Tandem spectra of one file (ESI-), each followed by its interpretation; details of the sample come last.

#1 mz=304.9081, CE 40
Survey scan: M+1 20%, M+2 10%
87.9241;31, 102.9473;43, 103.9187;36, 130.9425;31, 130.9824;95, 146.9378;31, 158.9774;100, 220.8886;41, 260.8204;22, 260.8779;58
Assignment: Reads as inorganic or metal-containing ion. (p = 0.80). RT 0.7 min.

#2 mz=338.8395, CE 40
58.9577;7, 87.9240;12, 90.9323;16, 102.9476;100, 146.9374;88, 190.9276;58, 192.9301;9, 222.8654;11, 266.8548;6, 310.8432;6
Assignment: Reads as inorganic or metal-containing ion. (p = 0.80) The spectrum may be mixed. RT 0.7 min.

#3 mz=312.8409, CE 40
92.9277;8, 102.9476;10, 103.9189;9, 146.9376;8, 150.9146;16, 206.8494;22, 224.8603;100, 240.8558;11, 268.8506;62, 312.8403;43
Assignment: Reads as inorganic or metal-containing ion. (p = 0.80) The spectrum may be mixed. RT 0.7 min.

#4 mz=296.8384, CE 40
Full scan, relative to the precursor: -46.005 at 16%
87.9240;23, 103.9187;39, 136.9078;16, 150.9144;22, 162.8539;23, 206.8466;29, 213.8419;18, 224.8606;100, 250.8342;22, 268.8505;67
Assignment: Reads as inorganic or metal-containing ion. (p = 0.80). RT 0.7 min.

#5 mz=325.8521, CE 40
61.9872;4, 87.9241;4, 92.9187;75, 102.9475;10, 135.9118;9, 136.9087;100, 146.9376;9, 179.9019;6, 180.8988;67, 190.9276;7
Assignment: Reads as inorganic or metal-containing ion. (p = 0.80) The spectrum may be mixed. RT 0.7 min.

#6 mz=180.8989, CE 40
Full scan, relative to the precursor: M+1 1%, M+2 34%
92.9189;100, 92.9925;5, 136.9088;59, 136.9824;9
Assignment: Reads as inorganic or metal-containing ion. (p = 0.80). RT 0.7 min.

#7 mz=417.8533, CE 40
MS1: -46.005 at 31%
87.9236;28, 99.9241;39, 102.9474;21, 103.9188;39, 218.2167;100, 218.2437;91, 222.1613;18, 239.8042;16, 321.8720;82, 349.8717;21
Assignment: Reads as inorganic or metal-containing ion. (p = 0.65). RT 0.7 min.

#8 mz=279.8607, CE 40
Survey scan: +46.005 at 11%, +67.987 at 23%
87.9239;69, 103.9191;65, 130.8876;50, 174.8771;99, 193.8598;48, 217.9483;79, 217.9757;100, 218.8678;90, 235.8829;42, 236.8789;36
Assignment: Reads as inorganic or metal-containing ion. (p = 0.80). RT 0.7 min.

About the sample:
Sample origin: Edwardsiella tarda
Acquired on: Agilent 6470A
This injection: strain: ATCC 15947; time: 5 h; treatment: exogenous L-arginine; material: Bacterial cells; medium: M9 minimal medium; sample source: Wild-type
Dataset: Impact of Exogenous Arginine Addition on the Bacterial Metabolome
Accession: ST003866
